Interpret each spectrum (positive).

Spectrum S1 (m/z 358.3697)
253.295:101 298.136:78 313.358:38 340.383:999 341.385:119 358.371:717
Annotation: Ion formula C22H48NO2+; adduct and structure open. A better scan would help confirm this. Much of the strong signal is not assigned to this ion. tR 1916 s.

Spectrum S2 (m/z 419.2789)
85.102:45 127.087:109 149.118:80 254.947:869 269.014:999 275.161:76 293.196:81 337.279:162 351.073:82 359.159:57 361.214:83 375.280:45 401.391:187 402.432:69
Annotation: Small ions: 149.118 C7H17O3+, 127.087 C6H11N2O+. tR 1908 s.

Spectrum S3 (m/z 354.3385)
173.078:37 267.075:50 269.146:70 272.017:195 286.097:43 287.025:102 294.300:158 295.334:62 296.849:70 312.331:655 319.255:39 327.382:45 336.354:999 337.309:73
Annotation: Ion formula C22H44NO2+; adduct and structure open. A better scan would help confirm this. Much of the strong signal is not assigned to this ion. tR 1944 s.

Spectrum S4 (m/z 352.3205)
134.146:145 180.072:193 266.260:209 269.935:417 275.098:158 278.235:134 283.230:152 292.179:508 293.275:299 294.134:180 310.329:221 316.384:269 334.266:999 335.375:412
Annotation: Ion formula probably C20H43NNaO2+. Another ion of the same compound would help confirm this. Much of the strong signal is not assigned to this ion. tR 1919 s.

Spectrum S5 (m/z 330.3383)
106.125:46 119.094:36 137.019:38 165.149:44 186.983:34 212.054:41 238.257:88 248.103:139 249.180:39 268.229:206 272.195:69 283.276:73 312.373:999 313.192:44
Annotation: Ion formula probably C20H44NO2+. A better scan would help confirm this. Much of the strong signal is not assigned to this ion. tR 1931 s.

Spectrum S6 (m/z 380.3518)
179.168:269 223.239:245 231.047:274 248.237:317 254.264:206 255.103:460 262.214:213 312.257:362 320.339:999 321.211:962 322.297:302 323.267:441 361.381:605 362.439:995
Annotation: Ion formula C22H47NNaO2+; adduct and structure open. Another ion of the same compound would help confirm this. tR 1944 s.

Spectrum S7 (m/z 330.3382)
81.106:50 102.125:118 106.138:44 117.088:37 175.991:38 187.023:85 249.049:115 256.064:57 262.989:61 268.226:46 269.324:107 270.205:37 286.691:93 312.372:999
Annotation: Ion formula probably C20H44NO2+. Much of the strong signal is not assigned to this ion. tR 1941 s.

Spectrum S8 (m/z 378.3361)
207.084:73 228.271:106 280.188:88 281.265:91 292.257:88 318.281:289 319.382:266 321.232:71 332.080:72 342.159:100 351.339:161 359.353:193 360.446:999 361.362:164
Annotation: Ion formula probably C22H45NNaO2+. Another ion of the same compound would help confirm this. Much of the strong signal is not assigned to this ion. tR 1943 s.

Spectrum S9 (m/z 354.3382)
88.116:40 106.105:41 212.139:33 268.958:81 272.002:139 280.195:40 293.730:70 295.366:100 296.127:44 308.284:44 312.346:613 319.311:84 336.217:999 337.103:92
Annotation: Ion formula probably C22H44NO2+. Much of the strong signal is not assigned to this ion. tR 1934 s.

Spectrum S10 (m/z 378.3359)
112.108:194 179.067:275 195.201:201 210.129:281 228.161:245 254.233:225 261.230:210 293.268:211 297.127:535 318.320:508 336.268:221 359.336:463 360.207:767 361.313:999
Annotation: Ion formula probably C22H45NNaO2+. Another ion of the same compound would help confirm this. Much of the strong signal is not assigned to this ion. tR 1923 s.

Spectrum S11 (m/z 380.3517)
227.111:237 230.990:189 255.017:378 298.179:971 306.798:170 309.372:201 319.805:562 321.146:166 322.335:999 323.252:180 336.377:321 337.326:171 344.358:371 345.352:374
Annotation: Ion formula probably C22H47NNaO2+. Another ion of the same compound would help confirm this. Much of the strong signal is not assigned to this ion. tR 1905 s.

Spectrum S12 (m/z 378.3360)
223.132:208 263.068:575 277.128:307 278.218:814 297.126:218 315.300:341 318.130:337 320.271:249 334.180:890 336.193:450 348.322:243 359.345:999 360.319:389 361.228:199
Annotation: Ion formula probably C22H45NNaO2+. Another ion of the same compound would help confirm this. Much of the strong signal is not assigned to this ion. tR 1905 s.

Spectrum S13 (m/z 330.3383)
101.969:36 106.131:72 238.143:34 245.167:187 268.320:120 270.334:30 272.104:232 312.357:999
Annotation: Ion formula probably C20H44NO2+. Much of the strong signal is not assigned to this ion. tR 1921 s.

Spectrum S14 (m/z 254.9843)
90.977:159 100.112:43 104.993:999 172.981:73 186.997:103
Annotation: Reads as salt cluster ion (C5H7O6Na4+). tR 1927 s.

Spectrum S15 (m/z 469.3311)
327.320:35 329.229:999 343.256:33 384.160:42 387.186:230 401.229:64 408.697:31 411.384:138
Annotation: Ion formula probably C28H46NaO4+. A better scan would help confirm this. tR 1943 s.

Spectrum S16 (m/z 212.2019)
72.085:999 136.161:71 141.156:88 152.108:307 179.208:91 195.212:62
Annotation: Ion formula probably C13H26NO+. Much of the strong signal is not assigned to this ion. tR 1938 s.

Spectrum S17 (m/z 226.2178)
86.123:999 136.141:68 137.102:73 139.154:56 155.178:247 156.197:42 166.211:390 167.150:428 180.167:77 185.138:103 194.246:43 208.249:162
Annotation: Ion formula probably C14H28NO+. A better scan would help confirm this. Much of the strong signal is not assigned to this ion. tR 1910 s.

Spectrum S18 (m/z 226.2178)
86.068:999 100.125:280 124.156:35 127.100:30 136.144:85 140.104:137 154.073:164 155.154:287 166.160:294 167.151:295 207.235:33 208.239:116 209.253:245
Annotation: Ion formula probably C14H28NO+. A better scan would help confirm this. Much of the strong signal is not assigned to this ion. tR 1920 s.

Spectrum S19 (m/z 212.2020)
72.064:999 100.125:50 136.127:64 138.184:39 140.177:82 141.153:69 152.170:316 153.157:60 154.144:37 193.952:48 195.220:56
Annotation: Ion formula probably C13H26NO+. A better scan would help confirm this. Much of the strong signal is not assigned to this ion. tR 1919 s.

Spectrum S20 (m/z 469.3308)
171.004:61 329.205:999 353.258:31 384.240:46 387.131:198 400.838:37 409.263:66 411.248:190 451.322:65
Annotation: Ion formula probably C28H46NaO4+. A better scan would help confirm this. tR 1933 s.

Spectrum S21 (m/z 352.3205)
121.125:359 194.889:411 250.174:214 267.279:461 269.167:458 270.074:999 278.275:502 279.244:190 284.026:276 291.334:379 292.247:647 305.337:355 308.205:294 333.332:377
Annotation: Ion formula probably C20H43NNaO2+. Another ion of the same compound would help confirm this. Much of the strong signal is not assigned to this ion. tR 1910 s.

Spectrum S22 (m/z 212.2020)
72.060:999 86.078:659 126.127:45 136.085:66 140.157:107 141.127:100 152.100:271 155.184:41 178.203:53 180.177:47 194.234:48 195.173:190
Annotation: Ion formula C13H26NO+; adduct and structure open. A better scan would help confirm this. Much of the strong signal is not assigned to this ion. tR 1909 s.

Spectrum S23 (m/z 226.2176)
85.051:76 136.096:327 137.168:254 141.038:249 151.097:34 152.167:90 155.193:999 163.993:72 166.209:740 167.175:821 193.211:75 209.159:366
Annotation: Ion formula probably C14H28NO+. A better scan would help confirm this. Much of the strong signal is not assigned to this ion. tR 1939 s.

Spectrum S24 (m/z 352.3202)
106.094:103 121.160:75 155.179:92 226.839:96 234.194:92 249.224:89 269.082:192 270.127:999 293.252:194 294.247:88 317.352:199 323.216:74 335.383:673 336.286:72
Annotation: Ion formula probably C20H43NNaO2+. Another ion of the same compound would help confirm this. Much of the strong signal is not assigned to this ion. tR 1938 s.

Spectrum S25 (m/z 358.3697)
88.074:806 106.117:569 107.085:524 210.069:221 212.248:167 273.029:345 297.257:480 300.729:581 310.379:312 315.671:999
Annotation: Ion formula probably C22H48NO2+. tR 1907 s.

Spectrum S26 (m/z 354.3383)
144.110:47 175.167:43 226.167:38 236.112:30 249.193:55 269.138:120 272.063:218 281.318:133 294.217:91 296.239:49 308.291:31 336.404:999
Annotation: Ion formula probably C22H44NO2+. A better scan would help confirm this. Much of the strong signal is not assigned to this ion. tR 1925 s.

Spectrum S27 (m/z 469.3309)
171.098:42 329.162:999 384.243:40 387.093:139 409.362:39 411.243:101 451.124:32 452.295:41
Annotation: Ion formula probably C28H46NaO4+. A better scan would help confirm this. Much of the strong signal is not assigned to this ion. tR 1924 s.

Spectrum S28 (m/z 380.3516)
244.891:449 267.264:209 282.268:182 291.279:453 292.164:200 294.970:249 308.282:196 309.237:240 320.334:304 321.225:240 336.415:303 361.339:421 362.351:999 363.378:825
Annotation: Ion formula probably C22H47NNaO2+. Another ion of the same compound would help confirm this. Much of the strong signal is not assigned to this ion. tR 1924 s.

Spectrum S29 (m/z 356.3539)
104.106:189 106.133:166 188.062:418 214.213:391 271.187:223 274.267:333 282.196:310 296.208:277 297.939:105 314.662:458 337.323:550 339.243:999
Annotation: Ion formula C22H46NO2+; adduct and structure open. tR 1940 s.

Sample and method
Sample origin: Homo sapiens
Acquired on: LTQ Orbitrap Velos
Preparation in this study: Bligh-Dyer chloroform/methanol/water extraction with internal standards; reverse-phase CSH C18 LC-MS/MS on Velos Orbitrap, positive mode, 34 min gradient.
Time: 48 h
Material: cells
Strain: HEK293T
Treatment: viral protein orf10 plasmid
Study: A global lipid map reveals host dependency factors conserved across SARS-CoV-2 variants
